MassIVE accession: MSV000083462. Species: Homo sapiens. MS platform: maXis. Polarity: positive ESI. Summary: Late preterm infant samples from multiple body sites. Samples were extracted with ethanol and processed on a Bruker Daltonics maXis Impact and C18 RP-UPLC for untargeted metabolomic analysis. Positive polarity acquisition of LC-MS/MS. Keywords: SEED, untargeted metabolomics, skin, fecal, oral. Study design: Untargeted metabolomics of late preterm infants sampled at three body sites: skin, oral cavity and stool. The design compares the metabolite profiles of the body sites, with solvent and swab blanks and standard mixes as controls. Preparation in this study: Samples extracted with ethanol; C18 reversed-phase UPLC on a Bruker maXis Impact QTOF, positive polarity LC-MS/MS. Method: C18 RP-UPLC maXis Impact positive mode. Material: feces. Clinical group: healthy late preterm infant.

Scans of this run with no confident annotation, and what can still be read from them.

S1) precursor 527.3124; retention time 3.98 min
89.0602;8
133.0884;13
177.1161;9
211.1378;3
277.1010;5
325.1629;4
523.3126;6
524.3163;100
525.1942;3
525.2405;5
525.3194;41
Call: Ion formula probably C24H47O12+. A better scan would help confirm this. Much of the strong signal is not assigned to this ion.

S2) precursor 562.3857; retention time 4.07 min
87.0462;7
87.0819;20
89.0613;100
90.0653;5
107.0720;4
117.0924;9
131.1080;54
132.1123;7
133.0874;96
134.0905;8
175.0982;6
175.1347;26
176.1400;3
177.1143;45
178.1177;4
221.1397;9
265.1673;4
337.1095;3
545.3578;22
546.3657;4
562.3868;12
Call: Ion formula probably C25H56NO12+. A better scan would help confirm this.
Structure candidates for C25H52O12 [M+NH4]+, most likely first: 0.22 CCCOCCOCCOCCOCCOCCOCCOCCOCCOCCOCCOCCO; 0.78 something else
Annotated peaks: 562.3868 precursor; 545.3578 C25H53O12+ (NH3 lost); 221.1397 C10H21O5+; 177.1143 C8H17O4+; 175.1347 C9H19O3+; 175.0982 C8H15O4+; 133.0874 C6H13O3+; 131.1080 C7H15O2+; 117.0924 C6H13O2+; 89.0613 C4H9O2+; 87.0819 C5H11O+; 87.0462 C4H7O2+

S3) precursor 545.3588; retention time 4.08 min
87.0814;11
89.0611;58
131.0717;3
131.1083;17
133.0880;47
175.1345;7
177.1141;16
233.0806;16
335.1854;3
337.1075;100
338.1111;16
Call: Ion formula probably C25H53O12+. Another ion of the same compound would help confirm this.
Annotated peaks: 233.0806 C13H13O4+; 177.1141 C8H17O4+; 175.1345 C9H19O3+; 133.0880 C6H13O3+; 131.1083 C7H15O2+; 89.0611 C4H9O2+; 87.0814 C5H11O+

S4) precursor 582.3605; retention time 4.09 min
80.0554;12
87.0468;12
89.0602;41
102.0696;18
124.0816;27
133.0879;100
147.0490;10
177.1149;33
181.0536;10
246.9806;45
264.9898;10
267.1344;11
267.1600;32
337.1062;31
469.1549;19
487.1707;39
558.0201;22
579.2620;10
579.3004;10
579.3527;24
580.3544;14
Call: Ion formula probably C38H48NO4+. Another ion of the same compound would help confirm this.

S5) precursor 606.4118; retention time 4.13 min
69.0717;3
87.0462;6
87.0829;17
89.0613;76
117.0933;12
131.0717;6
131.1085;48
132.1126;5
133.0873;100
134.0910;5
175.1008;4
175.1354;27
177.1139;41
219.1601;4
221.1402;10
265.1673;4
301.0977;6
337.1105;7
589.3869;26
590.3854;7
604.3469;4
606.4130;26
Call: Ion C27H60NO13+, likely [M+NH4]+ of C27H56O13; structure open. Likely class: Organooxygen compounds. A better scan would help confirm this.
Structure candidates for C27H56O13 [M+NH4]+, most likely first: 0.23 CCCOCCOCCOCCOCCOCCOCCOCCOCCOCCOCCOCCOCCO; 0.19 CC(C)OCCOCCOCCOCCOCCOCCOCCOCCOCCOCCOCCOCCO; 0.58 something else
Annotated peaks: 606.4130 precursor; 589.3869 C27H57O13+ (NH3 lost); 221.1402 C10H21O5+; 177.1139 C8H17O4+; 175.1354 C9H19O3+; 133.0873 C6H13O3+; 131.1085 C7H15O2+; 131.0717 C6H11O3+; 117.0933 C6H13O2+; 89.0613 C4H9O2+; 87.0829 C5H11O+; 87.0462 C4H7O2+

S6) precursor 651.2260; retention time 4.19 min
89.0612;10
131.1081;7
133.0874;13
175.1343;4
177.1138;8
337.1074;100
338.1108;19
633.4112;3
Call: Ion formula probably C36H36NaO10+.
Annotated peaks: 175.1343 C9H19O3+; 131.1081 C7H15O2+

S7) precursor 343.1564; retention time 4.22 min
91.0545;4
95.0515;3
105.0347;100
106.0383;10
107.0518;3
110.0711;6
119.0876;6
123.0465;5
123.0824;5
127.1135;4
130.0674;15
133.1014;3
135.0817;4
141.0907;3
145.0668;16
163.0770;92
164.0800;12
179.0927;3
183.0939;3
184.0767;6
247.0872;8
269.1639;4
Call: Ion C20H23O5+, likely [M+H]+ of C20H22O5; structure open.
Structure candidates for C20H22O5 [M+H]+, most likely first: 0.30 Di(propylene glycol) dibenzoate, CC(COCC(C)OC(=O)c1ccccc1)OC(=O)c1ccccc1; 0.19 3-(3-benzoyloxypropoxy)propyl benzoate, O=C(OCCCOCCCOC(=O)c1ccccc1)c1ccccc1; 0.08 2-(2-benzoyloxypropoxy)propyl benzoate, CC(COC(=O)c1ccccc1)OCC(C)OC(=O)c1ccccc1; 0.03 2-(1-benzoyloxypropan-2-yloxy)propyl benzoate, CC(COC(=O)c1ccccc1)OC(C)COC(=O)c1ccccc1; 0.40 something else
Annotated peaks: 163.0770 C10H11O2+; 145.0668 C10H9O+; 127.1135 C8H15O+; 123.0824 C8H11O+; 123.0465 C7H7O2+; 119.0876 C9H11+; 105.0347 C7H5O+

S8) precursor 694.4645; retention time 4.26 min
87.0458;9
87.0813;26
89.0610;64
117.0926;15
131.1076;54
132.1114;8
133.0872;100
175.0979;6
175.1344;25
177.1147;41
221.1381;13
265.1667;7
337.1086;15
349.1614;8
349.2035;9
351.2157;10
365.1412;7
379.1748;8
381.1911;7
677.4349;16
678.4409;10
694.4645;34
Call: Ion formula probably C31H68NO15+.
Structure candidates for C31H64O15 [M+NH4]+, most likely first: 0.26 CCCOCCOCCOCCOCCOCCOCCOCCOCCOCCOCCOCCOCCOCCOCCO; 0.74 something else
Annotated peaks: 694.4645 precursor; 677.4349 C31H65O15+ (NH3 lost); 349.2035 C20H29O5+; 265.1667 C12H25O6+; 221.1381 C10H21O5+; 177.1147 C8H17O4+; 175.1344 C9H19O3+; 175.0979 C8H15O4+; 133.0872 C6H13O3+; 131.1076 C7H15O2+; 117.0926 C6H13O2+; 89.0610 C4H9O2+; 87.0813 C5H11O+; 87.0458 C4H7O2+

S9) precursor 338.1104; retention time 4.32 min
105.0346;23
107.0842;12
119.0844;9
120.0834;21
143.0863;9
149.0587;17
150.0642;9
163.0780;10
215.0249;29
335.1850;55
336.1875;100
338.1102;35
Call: Ion formula probably C18H18NaO5+. What was isolated is the M+1 isotope of that ion.

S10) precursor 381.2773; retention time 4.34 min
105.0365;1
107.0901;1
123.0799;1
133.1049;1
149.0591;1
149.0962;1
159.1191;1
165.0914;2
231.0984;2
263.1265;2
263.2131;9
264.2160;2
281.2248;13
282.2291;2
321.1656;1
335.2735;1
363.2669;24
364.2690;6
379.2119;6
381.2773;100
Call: Ion formula probably C21H37N2O4+. A better scan would help confirm this.
Annotated peaks: 381.2773 precursor; 363.2669 C21H35N2O3+ (H2O lost); 335.2735 C20H35N2O2+ (CH2O2 lost); 281.2248 C16H29N2O2+; 263.2131 C16H27N2O+; 165.0914 C10H13O2+; 159.1191 C12H15+; 149.0962 C10H13O+; 149.0591 C9H9O2+; 123.0799 C8H11O+

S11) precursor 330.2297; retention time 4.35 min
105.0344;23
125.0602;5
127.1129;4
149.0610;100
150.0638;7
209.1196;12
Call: Ion formula probably C17H32NO5+. A better scan would help confirm this.
Annotated peaks: 149.0610 C9H9O2+; 125.0602 C7H9O2+; 105.0344 C7H5O+

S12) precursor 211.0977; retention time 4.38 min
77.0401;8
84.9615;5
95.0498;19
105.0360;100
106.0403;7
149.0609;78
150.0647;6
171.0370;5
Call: Likely 2-(2-Hydroxyethoxy)ethyl benzoate, O=C(OCCOCCO)c1ccccc1 (C11H14O4, [M+H]+).
Structure candidates for C11H14O4 [M+H]+, most likely first: 0.75 2-(2-Hydroxyethoxy)ethyl benzoate, O=C(OCCOCCO)c1ccccc1; 0.25 something else
Annotated peaks: 149.0609 C9H9O2+ (C2H6O2 lost); 105.0360 C7H5O+ benzoyl; 95.0498 C6H7O+; 77.0401 C6H5+ phenyl

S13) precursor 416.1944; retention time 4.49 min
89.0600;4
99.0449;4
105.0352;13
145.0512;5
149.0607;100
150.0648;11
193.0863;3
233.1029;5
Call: Ion formula probably C19H30NO9+.
Structure candidates for C19H26O9 [M+NH4]+, most likely first: 0.17 O=C(O)CCC(=O)OCCOCCOCCOCCOC(=O)c1ccccc1 (in silico); 0.83 something else
Annotated peaks: 233.1029 C10H17O6+; 149.0607 C9H9O2+; 145.0512 C6H9O4+; 105.0352 C7H5O+; 99.0449 C5H7O2+; 89.0600 C4H9O2+

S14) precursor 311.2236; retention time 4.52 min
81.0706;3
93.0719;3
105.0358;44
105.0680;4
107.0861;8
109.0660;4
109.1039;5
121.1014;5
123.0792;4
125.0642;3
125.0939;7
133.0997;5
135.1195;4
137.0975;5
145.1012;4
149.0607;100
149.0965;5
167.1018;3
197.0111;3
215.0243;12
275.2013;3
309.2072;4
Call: Ion C18H31O4+, likely [M+H]+ of C18H30O4; structure open.
Annotated peaks: 149.0965 C10H13O+; 149.0607 C9H9O2+; 137.0975 C9H13O+; 135.1195 C10H15+; 121.1014 C9H13+; 107.0861 C8H11+; 105.0358 C7H5O+

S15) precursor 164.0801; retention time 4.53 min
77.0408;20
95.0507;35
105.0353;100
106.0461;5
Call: Ion formula probably C10H11O2+. What was isolated is the M+1 isotope of that ion.
